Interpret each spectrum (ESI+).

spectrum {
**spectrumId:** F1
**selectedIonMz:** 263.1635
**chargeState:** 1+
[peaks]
81.0697:167 = C6H9+
95.0489:136 = C6H7O+
95.0853:118 = C7H11+
97.0283:114 = C5H5O2+
99.0439:92 = C5H7O2+
133.1009:110 = C10H13+
147.1165:235 = C11H15+
151.0750:256 = C9H11O2+
175.1114:92 = C12H15O+ (C4H8O2 lost)
203.1062:145 = C13H15O2+ (C3H8O lost)
221.0782:163
223.0936:926
245.1531:196 = C16H21O2+ (H2O lost)
263.1635:1000 = C16H23O3+ precursor
}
Ion C16H23O3+, likely [M+H]+ of C16H22O3; structure open. Confidence 0.80. Elutes at 2.3 min.

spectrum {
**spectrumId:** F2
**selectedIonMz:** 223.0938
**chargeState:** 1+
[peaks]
81.0697:128 = C6H9+
97.0884:127
119.0853:205 = C9H11+
123.0801:138 = C8H11O+
135.0802:129 = C9H11O+ (CH5NaO3 lost)
137.0959:103 = C9H13O+ (CH3NaO3 lost)
141.0907:104 = C8H13O2+ (C2H3NaO2 lost)
149.0594:114 = C9H9O2+ (CH7NaO2 lost)
164.1066:169
165.0906:250 = C10H13O2+ (H3NaO2 lost)
180.1015:175
182.1172:368
205.0851:168
223.0936:1000 = C10H16NaO4+ precursor
}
Ion C10H16NaO4+, likely [M+Na]+ of C10H16O4; structure open. Confidence 0.79. Elutes at 2.3 min.

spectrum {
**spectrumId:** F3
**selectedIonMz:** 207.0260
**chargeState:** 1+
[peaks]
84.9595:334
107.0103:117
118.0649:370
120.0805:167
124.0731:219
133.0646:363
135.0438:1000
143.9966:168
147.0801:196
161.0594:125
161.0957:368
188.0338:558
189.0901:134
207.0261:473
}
No confident match or formula. Elutes at 2.3 min.

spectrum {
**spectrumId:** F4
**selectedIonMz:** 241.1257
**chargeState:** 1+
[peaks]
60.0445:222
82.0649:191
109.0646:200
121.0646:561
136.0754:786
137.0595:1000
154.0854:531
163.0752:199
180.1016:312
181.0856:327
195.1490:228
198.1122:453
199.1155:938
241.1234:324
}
The ion is C12H18NO4+. The selected precursor is its M+1 isotope peak. Confidence 0.92. Elutes at 2.3 min.

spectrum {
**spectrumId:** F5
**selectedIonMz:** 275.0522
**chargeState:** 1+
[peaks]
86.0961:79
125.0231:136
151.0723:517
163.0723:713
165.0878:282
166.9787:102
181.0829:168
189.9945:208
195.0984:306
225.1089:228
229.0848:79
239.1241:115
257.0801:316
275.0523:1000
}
By mass alone: 125.0231 C6H5O3+. Elutes at 2.3 min.

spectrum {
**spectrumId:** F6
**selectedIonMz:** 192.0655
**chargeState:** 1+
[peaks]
79.0541:518 = C6H7+
107.0489:1000 = C7H7O+ (C3H3NO2 lost)
109.0282:130 = C6H5O2+ (C4H5NO lost)
110.0598:130 = C6H8NO+ (C4H2O2 lost)
121.0282:138 = C7H5O2+ (C3H5NO lost)
121.0645:106 = C8H9O+ (C2HNO2 lost)
134.0598:242 = C8H8NO+ (C2H2O2 lost)
135.0438:747 = C8H7O2+ (C2H3NO lost)
149.0594:451 = C9H9O2+ (HNCO lost)
152.0701:112
153.0543:231 = C8H9O3+ (C2HN lost)
165.0880:570
176.0701:106
177.0542:696
}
Best ion formula, uncertain: C10H10NO3+. A better scan would help confirm this. Confidence 0.75. Elutes at 2.4 min.
Structure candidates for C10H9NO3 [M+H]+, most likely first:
29% 5-hydroxyindole-3-acetic acid, O=C(O)Cc1c[nH]c2ccc(O)cc12
5% (2-oxo-2,3-dihydro-1H-indol-3-yl)acetic acid, O=C(O)CC1C(O)=Nc2ccccc21
66% something else

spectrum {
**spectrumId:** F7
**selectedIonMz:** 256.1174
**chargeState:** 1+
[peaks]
60.0445:1000 = C2H6NO+
86.0962:314 = C5H12N+
95.0490:336 = C6H7O+
98.0598:267 = C5H8NO+
121.0281:308 = C7H5O2+
137.0594:227 = C8H9O2+
143.0938:207
151.0726:752
163.0723:695
164.1066:219 = C10H14NO+ (C2H4O4 lost)
165.0880:806
179.0699:215 = C10H11O3+ (C2H7NO2 lost)
195.0982:438
211.1438:449
}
Best ion formula, uncertain: C12H18NO5+. Confidence 0.59. Elutes at 2.4 min.

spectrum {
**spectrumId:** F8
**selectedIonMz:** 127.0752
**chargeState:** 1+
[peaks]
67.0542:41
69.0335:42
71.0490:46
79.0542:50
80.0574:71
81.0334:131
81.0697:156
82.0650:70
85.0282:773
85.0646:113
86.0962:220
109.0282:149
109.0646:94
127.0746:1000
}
Neutral losses: C2H2O to 85.0646, C3H6 to 85.0282, CH2O2 to 81.0697, C2H6O to 81.0334. By mass alone: 109.0646 C7H9O+, 85.0646 C5H9O+, 85.0282 C4H5O2+, 82.0650 C5H8N+, 81.0697 C6H9+, 81.0334 C5H5O+, 79.0542 C6H7+, 71.0490 C4H7O+, 69.0335 C4H5O+, 67.0542 C5H7+. Elutes at 2.4 min.

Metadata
Sample origin: Alternaria
Mass spectrometer: Q Exactive
Study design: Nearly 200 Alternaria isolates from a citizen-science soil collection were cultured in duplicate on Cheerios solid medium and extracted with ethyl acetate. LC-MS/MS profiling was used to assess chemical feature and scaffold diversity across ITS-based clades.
Extract: ethyl acetate
Method: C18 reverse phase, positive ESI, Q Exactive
Material: fungal culture extract
Time: 3 weeks
Study: Chemical and Genetic Fungal Diversity
